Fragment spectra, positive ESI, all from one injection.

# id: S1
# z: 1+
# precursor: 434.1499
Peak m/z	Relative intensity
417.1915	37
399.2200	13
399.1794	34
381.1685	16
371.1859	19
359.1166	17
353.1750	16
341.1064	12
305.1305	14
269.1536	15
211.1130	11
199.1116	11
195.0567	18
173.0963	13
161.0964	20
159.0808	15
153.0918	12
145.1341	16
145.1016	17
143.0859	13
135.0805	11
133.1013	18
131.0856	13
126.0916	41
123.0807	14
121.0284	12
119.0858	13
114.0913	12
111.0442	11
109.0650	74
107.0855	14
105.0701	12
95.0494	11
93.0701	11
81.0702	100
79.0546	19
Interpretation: Low-mass fragments fit 145.1341 C7H17N2O+, 145.1016 C11H13+, 143.0859 C11H11+, 135.0805 C9H11O+, 133.1013 C10H13+, 131.0856 C10H11+, 126.0916 C7H12NO+, 123.0807 C8H11O+, 119.0858 C9H11+, 114.0913 C6H12NO+, 111.0442 C6H7O2+, 109.0650 C7H9O+, 107.0855 C8H11+, 105.0701 C8H9+, 95.0494 C6H7O+, 93.0701 C7H9+, 81.0702 C6H9+, 79.0546 C6H7+. It comes off at 7.4 min.

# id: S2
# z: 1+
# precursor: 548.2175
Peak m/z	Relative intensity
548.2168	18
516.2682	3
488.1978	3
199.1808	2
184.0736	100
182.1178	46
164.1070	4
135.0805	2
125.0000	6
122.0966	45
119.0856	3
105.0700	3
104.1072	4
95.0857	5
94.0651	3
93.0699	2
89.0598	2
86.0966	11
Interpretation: Ranked ion formulas (unconfirmed): C24H40NO9P2+ (94% of fragment height). Assuming C24H40NO9P2+: peaks explained: 184.0736 C5H15NO4P+, 182.1178 C10H16NO2+, 164.1070 C10H14NO+, 125.0000 C2H6O4P+, 122.0966 C8H12N+, 104.1072 C5H14NO+, 95.0857 C7H11+, 86.0966 C5H12N+. It comes off at 7.4 min.

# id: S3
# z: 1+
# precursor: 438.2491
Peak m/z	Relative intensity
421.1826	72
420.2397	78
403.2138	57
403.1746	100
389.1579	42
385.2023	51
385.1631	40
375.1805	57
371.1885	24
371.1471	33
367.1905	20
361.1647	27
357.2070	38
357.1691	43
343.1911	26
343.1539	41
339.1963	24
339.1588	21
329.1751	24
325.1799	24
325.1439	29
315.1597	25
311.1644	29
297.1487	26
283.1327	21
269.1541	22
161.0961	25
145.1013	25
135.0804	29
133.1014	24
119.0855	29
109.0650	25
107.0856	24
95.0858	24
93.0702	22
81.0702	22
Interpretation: Ion formula C23H36NO7+; adduct and structure open. Confidence 0.96. It comes off at 7.4 min.
Fragment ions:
m/z 81.0702 C6H9+
m/z 93.0702 C7H9+
m/z 95.0858 C7H11+
m/z 107.0856 C8H11+
m/z 109.0650 C7H9O+
m/z 119.0855 C9H11+
m/z 133.1014 C10H13+
m/z 135.0804 C9H11O+
m/z 145.1013 C11H13+
m/z 161.0961 C11H13O+
m/z 311.1644 C20H23O3+
m/z 325.1439 C20H21O4+
m/z 325.1799 C21H25O3+
m/z 329.1751 C20H25O4+
m/z 339.1588 C21H23O4+ (C2H13NO3 lost)
m/z 339.1963 C22H27O3+ (CH9NO4 lost)
m/z 343.1539 C20H23O5+ (C3H13NO2 lost)
m/z 343.1911 C21H27O4+ (C2H9NO3 lost)
m/z 357.1691 C21H25O5+ (C2H11NO2 lost)
m/z 357.2070 C22H29O4+ (CH7NO3 lost)
m/z 361.1647 C20H25O6+ (C3H11NO lost)
m/z 367.1905 C23H27O4+ (H9NO3 lost)
m/z 375.1805 C21H27O6+ (C2H9NO lost)
m/z 385.2023 C23H29O5+ (2 H2O + NH3 lost)
m/z 420.2397 C23H34NO6+ (H2O lost)

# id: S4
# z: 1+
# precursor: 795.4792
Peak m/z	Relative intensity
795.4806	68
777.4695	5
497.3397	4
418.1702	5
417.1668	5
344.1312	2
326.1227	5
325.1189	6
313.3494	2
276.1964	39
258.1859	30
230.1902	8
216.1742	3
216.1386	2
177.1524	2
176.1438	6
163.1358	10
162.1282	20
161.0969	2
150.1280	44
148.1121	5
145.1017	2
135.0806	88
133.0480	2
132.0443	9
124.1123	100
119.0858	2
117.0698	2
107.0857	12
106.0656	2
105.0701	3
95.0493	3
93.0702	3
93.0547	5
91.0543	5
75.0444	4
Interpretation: Low-mass fragments fit 162.1282 C11H16N+, 150.1280 C10H16N+, 148.1121 C10H14N+, 135.0806 C9H11O+, 124.1123 C8H14N+, 107.0857 C8H11+. It comes off at 7.4 min.

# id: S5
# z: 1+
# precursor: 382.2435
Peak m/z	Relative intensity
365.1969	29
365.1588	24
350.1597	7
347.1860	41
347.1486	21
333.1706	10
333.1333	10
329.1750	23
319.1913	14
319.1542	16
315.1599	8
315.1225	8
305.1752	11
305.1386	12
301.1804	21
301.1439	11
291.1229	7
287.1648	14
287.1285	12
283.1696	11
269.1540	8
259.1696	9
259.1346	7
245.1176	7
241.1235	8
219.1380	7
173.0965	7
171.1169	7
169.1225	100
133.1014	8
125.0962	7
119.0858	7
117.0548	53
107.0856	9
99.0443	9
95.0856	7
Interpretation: Best ion formula, uncertain: C17H36NO8+. A better scan would help confirm this. Some main peaks are unassigned, so the spectrum may be mixed. It comes off at 7.4 min.

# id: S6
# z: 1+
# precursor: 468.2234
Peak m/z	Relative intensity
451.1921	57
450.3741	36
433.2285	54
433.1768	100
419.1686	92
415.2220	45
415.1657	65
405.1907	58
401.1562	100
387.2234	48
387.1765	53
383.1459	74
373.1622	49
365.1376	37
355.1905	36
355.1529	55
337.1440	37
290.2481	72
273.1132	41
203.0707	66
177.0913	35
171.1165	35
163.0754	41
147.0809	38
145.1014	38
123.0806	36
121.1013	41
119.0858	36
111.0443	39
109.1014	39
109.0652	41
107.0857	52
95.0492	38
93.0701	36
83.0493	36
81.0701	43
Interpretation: Ion formula C23H34NO9+; adduct and structure open. A better scan would help confirm this. Confidence 0.98. It comes off at 7.5 min.
Fragment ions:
m/z 81.0701 C6H9+
m/z 83.0493 C5H7O+
m/z 93.0701 C7H9+
m/z 95.0492 C6H7O+
m/z 107.0857 C8H11+
m/z 109.0652 C7H9O+
m/z 109.1014 C8H13+
m/z 111.0443 C6H7O2+
m/z 119.0858 C9H11+
m/z 121.1013 C9H13+
m/z 123.0806 C8H11O+
m/z 145.1014 C11H13+
m/z 147.0809 C10H11O+
m/z 163.0754 C10H11O2+
m/z 171.1165 C13H15+
m/z 177.0913 C11H13O2+
m/z 203.0707 C12H11O3+
m/z 273.1132 C16H17O4+
m/z 290.2481 C19H32NO+
m/z 337.1440 C21H21O4+
m/z 355.1905 C22H27O4+
m/z 405.1907 C22H29O7+ (CH5NO2 lost)

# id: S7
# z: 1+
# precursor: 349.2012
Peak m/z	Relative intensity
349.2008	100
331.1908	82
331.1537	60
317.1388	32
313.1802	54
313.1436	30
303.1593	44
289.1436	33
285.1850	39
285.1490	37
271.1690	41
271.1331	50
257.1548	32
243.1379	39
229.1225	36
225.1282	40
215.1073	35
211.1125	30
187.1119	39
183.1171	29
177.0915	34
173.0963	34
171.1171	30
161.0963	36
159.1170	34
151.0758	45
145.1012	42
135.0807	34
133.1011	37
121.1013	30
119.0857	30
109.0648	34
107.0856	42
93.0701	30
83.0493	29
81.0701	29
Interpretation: Ion C20H29O5+, likely [M+H]+ of C20H28O5; structure open. Confidence 0.71. It comes off at 7.5 min.
Fragment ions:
m/z 81.0701 C6H9+
m/z 83.0493 C5H7O+
m/z 93.0701 C7H9+
m/z 107.0856 C8H11+
m/z 109.0648 C7H9O+
m/z 119.0857 C9H11+
m/z 121.1013 C9H13+
m/z 133.1011 C10H13+
m/z 135.0807 C9H11O+
m/z 145.1012 C11H13+
m/z 151.0758 C9H11O2+
m/z 159.1170 C12H15+
m/z 161.0963 C11H13O+
m/z 171.1171 C13H15+
m/z 173.0963 C12H13O+
m/z 177.0915 C11H13O2+
m/z 183.1171 C14H15+
m/z 187.1119 C13H15O+
m/z 215.1073 C14H15O2+
m/z 229.1225 C15H17O2+
m/z 243.1379 C16H19O2+
m/z 257.1548 C17H21O2+ (C3H8O3 lost)
m/z 271.1331 C17H19O3+ (C3H10O2 lost)
m/z 271.1690 C18H23O2+ (C2H6O3 lost)
m/z 285.1490 C18H21O3+ (C2H8O2 lost)
m/z 285.1850 C19H25O2+ (CH2O2 + H2O lost)
m/z 289.1436 C17H21O4+ (C3H8O lost)
m/z 303.1593 C18H23O4+ (C2H6O lost)
m/z 313.1802 C20H25O3+ (2 H2O lost)
m/z 331.1908 C20H27O4+ (H2O lost)
m/z 349.2008 C20H29O5+ precursor
Possible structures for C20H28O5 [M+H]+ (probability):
CC(C)C12C=C3C(O)CC4C5(C)CCC(OC5=O)C4(C)C3(CC1)OO2 (0.06)
Tricholomalide A, C=C1COC2C3C(=O)CC(C(C)C)C3(C)CC3OC(=O)CC3(C)C12O (0.04)
none of these (0.90)

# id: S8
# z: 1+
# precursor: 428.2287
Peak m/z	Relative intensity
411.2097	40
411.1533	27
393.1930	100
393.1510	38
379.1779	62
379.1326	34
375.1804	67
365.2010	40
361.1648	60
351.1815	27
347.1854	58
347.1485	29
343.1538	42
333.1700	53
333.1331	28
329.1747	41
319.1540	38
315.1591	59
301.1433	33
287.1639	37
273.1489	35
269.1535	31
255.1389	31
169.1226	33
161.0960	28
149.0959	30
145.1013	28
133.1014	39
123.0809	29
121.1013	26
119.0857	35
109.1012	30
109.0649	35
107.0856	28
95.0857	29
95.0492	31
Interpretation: Ion C21H34NO8+, likely [M+NH4]+ of C21H30O8; structure open. Confidence 0.98. It comes off at 7.5 min.
Fragment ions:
m/z 95.0492 C6H7O+
m/z 95.0857 C7H11+
m/z 107.0856 C8H11+
m/z 109.0649 C7H9O+
m/z 109.1012 C8H13+
m/z 119.0857 C9H11+
m/z 121.1013 C9H13+
m/z 123.0809 C8H11O+
m/z 133.1014 C10H13+
m/z 145.1013 C11H13+
m/z 149.0959 C10H13O+
m/z 161.0960 C11H13O+
m/z 169.1226 C10H17O2+
m/z 269.1535 C18H21O2+
m/z 287.1639 C18H23O3+
m/z 301.1433 C18H21O4+
m/z 315.1591 C19H23O4+
m/z 319.1540 C18H23O5+
m/z 329.1747 C20H25O4+ (CH9NO4 lost)
m/z 333.1331 C18H21O6+ (C3H13NO2 lost)
m/z 333.1700 C19H25O5+ (C2H9NO3 lost)
m/z 343.1538 C20H23O5+ (CH11NO3 lost)
m/z 347.1485 C19H23O6+ (C2H11NO2 lost)
m/z 347.1854 C20H27O5+ (CH7NO3 lost)
m/z 351.1815 C19H27O6+ (C2H7NO2 lost)
m/z 361.1648 C20H25O6+ (CH9NO2 lost)
m/z 375.1804 C21H27O6+ (2 H2O + NH3 lost)

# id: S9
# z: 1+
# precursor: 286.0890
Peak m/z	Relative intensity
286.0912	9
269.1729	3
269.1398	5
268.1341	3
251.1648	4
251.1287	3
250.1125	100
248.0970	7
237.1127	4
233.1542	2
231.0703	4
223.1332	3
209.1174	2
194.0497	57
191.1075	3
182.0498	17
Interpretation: Ion C11H17ClN5S+, likely [M+H]+ of C11H16ClN5S; structure open. Confidence 0.72. It comes off at 7.5 min.
Fragment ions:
m/z 182.0498 C6H8N5S+
m/z 194.0497 C7H8N5S+ (C4H9Cl lost)
m/z 250.1125 C11H16N5S+ (HCl lost)
m/z 286.0912 C11H17ClN5S+ precursor

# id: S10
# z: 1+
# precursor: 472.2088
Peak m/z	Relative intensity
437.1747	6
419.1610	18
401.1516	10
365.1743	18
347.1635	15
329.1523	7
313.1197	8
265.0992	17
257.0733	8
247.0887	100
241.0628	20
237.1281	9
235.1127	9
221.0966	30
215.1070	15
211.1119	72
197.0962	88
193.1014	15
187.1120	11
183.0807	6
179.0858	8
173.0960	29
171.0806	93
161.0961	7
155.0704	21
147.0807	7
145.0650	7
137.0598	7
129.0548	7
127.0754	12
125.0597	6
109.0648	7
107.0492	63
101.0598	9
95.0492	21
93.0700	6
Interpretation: Best ion formula, uncertain: C23H35ClNO7+. Confidence 0.65. It comes off at 7.5 min.
Fragment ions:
m/z 93.0700 C7H9+
m/z 95.0492 C6H7O+
m/z 101.0598 C5H9O2+
m/z 107.0492 C7H7O+
m/z 109.0648 C7H9O+
m/z 125.0597 C7H9O2+
m/z 127.0754 C7H11O2+
m/z 129.0548 C6H9O3+
m/z 137.0598 C8H9O2+
m/z 145.0650 C10H9O+
m/z 147.0807 C10H11O+
m/z 155.0704 C8H11O3+
m/z 161.0961 C11H13O+
m/z 171.0806 C12H11O+
m/z 173.0960 C12H13O+
m/z 179.0858 C14H11+
m/z 183.0807 C13H11O+
m/z 187.1120 C13H15O+
m/z 193.1014 C15H13+
m/z 197.0962 C14H13O+
m/z 211.1119 C15H15O+
m/z 215.1070 C14H15O2+
m/z 221.0966 C16H13O+
m/z 235.1127 C17H15O+
m/z 237.1281 C17H17O+
m/z 241.0628 C12H14ClO3+
m/z 247.0887 C15H16ClO+
m/z 257.0733 C16H14ClO+
m/z 265.0992 C15H18ClO2+
m/z 313.1197 C16H22ClO4+
m/z 329.1523 C17H26ClO4+
m/z 401.1516 C23H26ClO4+ (H9NO3 lost)

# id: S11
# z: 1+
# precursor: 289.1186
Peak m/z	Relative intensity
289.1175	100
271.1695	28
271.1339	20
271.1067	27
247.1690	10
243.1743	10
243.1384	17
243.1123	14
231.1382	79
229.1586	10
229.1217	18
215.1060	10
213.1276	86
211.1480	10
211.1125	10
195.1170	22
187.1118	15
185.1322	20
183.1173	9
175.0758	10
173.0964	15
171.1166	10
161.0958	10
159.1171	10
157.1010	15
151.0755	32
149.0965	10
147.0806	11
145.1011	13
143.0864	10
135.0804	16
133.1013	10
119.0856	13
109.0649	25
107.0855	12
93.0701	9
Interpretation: Ion C15H17N2O4+, likely [M+H]+ of C15H16N2O4; structure open. It comes off at 7.5 min.

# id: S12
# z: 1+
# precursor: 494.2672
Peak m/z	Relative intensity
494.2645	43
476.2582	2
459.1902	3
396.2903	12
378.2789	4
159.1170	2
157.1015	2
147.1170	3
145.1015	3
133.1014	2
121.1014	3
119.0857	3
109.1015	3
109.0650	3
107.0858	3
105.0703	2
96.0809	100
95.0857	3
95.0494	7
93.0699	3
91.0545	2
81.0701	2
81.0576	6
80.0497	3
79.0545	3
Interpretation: Mass differences fit H3PO4 to 396.2903. Low-mass fragments fit 96.0809 C6H10N+, 95.0494 C6H7O+. It comes off at 7.5 min.

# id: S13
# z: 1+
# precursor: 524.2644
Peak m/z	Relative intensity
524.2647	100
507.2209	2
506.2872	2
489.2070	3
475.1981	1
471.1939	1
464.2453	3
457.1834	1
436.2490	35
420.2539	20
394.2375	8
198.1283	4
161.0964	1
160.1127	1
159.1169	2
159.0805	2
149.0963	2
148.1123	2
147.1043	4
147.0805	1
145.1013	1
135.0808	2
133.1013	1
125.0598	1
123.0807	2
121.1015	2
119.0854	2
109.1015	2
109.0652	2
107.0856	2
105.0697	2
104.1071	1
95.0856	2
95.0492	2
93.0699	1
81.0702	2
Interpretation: Ranked ion formulas (unconfirmed): C30H38NO7+ (84% of fragment height). Top candidate: [M+H]+ of C30H37NO7. Assuming C30H38NO7+: assigned ions: 436.2490 C27H34NO4+, 420.2539 C27H34NO3+, 394.2375 C25H32NO3+, 198.1283 C14H16N+, 159.1169 C12H15+, 159.0805 C11H11O+, 149.0963 C10H13O+, 148.1123 C10H14N+, 147.0805 C10H11O+, 145.1013 C11H13+, 135.0808 C9H11O+, 133.1013 C10H13+, 123.0807 C8H11O+, 121.1015 C9H13+, 119.0854 C9H11+, 109.1015 C8H13+, 109.0652 C7H9O+, 107.0856 C8H11+, 105.0697 C8H9+, 95.0856 C7H11+, 95.0492 C6H7O+, 93.0699 C7H9+, 81.0702 C6H9+. It comes off at 7.6 min.

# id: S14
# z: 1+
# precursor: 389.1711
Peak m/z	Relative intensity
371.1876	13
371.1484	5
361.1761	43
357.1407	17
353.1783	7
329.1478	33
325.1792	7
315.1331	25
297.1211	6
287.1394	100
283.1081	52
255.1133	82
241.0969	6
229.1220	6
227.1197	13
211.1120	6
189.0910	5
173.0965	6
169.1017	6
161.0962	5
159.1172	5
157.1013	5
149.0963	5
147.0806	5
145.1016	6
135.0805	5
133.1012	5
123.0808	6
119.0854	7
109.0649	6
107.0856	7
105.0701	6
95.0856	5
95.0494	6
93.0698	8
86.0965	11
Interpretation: Ion C20H25N2O6+, likely [M+H]+ of C20H24N2O6; structure open. Confidence 0.89. It comes off at 7.6 min.
Fragment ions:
m/z 86.0965 C5H12N+
m/z 93.0698 C7H9+
m/z 95.0494 C6H7O+
m/z 95.0856 C7H11+
m/z 105.0701 C8H9+
m/z 107.0856 C8H11+
m/z 109.0649 C7H9O+
m/z 119.0854 C9H11+
m/z 123.0808 C8H11O+
m/z 133.1012 C10H13+
m/z 135.0805 C9H11O+
m/z 145.1016 C11H13+
m/z 147.0806 C10H11O+
m/z 149.0963 C10H13O+
m/z 157.1013 C12H13+
m/z 159.1172 C12H15+
m/z 161.0962 C11H13O+
m/z 169.1017 C13H13+
m/z 173.0965 C12H13O+
m/z 189.0910 C12H13O2+
m/z 211.1120 C15H15O+
m/z 229.1220 C15H17O2+
m/z 241.0969 C14H13N2O2+
m/z 255.1133 C15H15N2O2+
m/z 283.1081 C16H15N2O3+
m/z 287.1394 C16H19N2O3+
m/z 361.1761 C19H25N2O5+ (CO lost)

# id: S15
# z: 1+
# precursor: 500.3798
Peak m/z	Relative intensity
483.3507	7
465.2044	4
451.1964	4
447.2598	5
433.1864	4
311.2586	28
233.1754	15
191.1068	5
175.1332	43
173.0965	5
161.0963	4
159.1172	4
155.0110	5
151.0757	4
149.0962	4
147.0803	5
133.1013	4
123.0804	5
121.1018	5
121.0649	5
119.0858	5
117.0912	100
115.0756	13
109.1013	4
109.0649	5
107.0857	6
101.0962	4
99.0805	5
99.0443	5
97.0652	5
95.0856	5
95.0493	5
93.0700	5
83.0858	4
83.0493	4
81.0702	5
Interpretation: [M+NH4]+ of C24H50O9; probably PPG (8), CC(O)COC(C)COC(C)COC(C)COC(C)COC(C)COC(C)COC(C)CO or a near isomer. Likely class: Organooxygen compounds. Confidence 0.80. It comes off at 7.6 min.
Fragment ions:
m/z 81.0702 C6H9+
m/z 83.0493 C5H7O+
m/z 93.0700 C7H9+
m/z 95.0493 C6H7O+
m/z 95.0856 C7H11+
m/z 97.0652 C6H9O+
m/z 99.0443 C5H7O2+
m/z 99.0805 C6H11O+
m/z 101.0962 C6H13O+
m/z 107.0857 C8H11+
m/z 109.0649 C7H9O+
m/z 109.1013 C8H13+
m/z 115.0756 C6H11O2+
m/z 117.0912 C6H13O2+
m/z 119.0858 C9H11+
m/z 121.0649 C8H9O+
m/z 121.1018 C9H13+
m/z 123.0804 C8H11O+
m/z 147.0803 C10H11O+
m/z 149.0962 C10H13O+
m/z 151.0757 C9H11O2+
m/z 161.0963 C11H13O+
m/z 173.0965 C12H13O+
m/z 175.1332 C9H19O3+
m/z 191.1068 C12H15O2+
m/z 233.1754 C12H25O4+
Possible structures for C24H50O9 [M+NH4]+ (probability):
PPG (8), CC(O)COC(C)COC(C)COC(C)COC(C)COC(C)COC(C)COC(C)CO (0.21)
none of these (0.79)

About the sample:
Source given for the study: Ocean Environmental Samples
Acquired on: Q Exactive
Study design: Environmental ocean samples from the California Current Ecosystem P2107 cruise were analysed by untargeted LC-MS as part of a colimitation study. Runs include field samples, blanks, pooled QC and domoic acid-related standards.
Method: Q Exactive
Data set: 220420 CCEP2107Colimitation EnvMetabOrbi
